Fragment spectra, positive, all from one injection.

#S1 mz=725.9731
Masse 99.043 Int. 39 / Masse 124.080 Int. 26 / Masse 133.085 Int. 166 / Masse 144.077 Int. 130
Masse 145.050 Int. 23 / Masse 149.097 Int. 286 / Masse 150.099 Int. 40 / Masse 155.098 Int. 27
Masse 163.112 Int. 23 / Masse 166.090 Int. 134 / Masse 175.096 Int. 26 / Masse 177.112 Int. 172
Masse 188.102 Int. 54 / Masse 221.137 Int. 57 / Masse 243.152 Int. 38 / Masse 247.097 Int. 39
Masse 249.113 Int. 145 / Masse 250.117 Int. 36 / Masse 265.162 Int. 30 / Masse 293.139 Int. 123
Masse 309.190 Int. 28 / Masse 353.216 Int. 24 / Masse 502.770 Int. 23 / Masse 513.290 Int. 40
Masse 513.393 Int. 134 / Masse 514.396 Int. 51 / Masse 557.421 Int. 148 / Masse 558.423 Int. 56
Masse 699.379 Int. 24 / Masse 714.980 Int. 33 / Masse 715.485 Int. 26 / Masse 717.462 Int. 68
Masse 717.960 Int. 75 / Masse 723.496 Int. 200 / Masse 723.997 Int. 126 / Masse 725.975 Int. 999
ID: By mass alone: 163.112 C11H15O+, 149.097 C10H13O+. Observed at 12.2 min.

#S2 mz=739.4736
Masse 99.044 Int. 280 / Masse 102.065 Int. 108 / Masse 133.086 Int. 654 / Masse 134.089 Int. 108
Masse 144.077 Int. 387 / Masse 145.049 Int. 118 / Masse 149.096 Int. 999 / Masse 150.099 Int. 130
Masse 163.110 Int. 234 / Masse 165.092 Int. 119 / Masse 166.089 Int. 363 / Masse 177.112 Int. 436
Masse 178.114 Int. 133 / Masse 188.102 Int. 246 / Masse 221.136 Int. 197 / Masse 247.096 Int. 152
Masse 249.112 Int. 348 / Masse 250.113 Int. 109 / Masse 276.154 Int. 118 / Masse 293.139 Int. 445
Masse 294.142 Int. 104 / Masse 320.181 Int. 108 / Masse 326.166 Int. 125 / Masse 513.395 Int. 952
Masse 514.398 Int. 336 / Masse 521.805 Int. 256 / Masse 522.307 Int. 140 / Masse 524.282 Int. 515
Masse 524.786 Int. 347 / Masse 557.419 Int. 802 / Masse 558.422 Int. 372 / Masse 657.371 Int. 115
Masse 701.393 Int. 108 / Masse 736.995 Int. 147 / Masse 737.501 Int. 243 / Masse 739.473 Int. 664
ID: By mass alone: 165.092 C10H13O2+, 102.065 C3H8N3O+. Observed at 12.2 min.

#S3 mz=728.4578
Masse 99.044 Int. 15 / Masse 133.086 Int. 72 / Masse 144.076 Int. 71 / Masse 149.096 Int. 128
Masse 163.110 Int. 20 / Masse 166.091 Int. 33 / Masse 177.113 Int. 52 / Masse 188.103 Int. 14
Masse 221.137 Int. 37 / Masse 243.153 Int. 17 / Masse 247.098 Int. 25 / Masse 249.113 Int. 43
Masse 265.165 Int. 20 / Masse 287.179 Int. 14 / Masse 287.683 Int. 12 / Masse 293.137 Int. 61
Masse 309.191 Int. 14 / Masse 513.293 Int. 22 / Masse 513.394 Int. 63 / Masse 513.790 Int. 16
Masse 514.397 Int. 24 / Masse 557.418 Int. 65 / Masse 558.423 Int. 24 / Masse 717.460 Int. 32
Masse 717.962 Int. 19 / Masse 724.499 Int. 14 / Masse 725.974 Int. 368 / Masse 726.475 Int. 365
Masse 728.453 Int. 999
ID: By mass alone: 149.096 C10H13O+, 144.076 C5H10N3O2+. Observed at 12.2 min.

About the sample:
Species: Homo sapiens
Instrument: maXis
Study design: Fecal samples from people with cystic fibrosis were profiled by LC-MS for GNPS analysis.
Sample: clinical group: cystic fibrosis; material: feces
Dataset: CF Fecal study
Keywords: cystic fibrosis, fecal
